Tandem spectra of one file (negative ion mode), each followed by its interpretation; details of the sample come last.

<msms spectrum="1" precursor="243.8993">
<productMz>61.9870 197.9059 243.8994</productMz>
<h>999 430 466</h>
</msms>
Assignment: Reads as inorganic or metal-containing ion. A better scan would help confirm this. (p = 0.78). It comes off at 835 s. Energy setting: 30.

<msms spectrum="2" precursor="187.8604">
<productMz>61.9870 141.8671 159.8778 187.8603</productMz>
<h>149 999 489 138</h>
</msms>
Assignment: Reads as inorganic or metal-containing ion. (p = 0.80). It comes off at 834 s. Energy setting: 30.

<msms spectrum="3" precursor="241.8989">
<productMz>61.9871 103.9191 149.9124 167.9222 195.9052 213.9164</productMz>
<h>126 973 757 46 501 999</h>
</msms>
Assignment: Reads as inorganic or metal-containing ion. (p = 0.80). It comes off at 834 s. Energy setting: 30.

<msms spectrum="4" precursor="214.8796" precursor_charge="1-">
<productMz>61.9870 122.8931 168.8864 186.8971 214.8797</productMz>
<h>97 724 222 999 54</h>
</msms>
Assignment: Reads as inorganic or metal-containing ion. (p = 0.80). It comes off at 833 s. Energy setting: 30.

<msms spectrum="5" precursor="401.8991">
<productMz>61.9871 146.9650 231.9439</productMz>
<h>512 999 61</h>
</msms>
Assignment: Probably not a sample metabolite as such: salt cluster ion, N5O15Na4-. (p = 0.97). It comes off at 833 s. Energy setting: 30.

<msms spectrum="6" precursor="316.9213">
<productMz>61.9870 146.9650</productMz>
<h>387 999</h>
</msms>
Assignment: Probably not a sample metabolite as such: salt cluster ion, N4O12Na3-. A better scan would help confirm this. (p = 0.89). It comes off at 835 s. Energy setting: 30.

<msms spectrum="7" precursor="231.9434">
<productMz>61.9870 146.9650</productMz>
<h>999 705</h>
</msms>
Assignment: Reads as inorganic or metal-containing ion. (p = 0.80). It comes off at 833 s. Energy setting: 30.

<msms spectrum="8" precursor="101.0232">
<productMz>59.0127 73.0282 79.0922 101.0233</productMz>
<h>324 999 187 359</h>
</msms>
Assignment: Ion formula probably C4H5O3-. (p = 0.86). It comes off at 833 s. Energy setting: 30.
Assigned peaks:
  59.0127: C2H3O2- (loss of C2H2O)
  73.0282: C3H5O2- (loss of CO)
  101.0233: C4H5O3- (precursor)

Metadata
Species: Arabidopsis thaliana
Mass spectrometer: Thermo Q Exactive HF hybrid Orbitrap
Sample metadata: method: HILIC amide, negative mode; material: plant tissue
Data set: Arabidopsis Nit1 knockout metabolomics
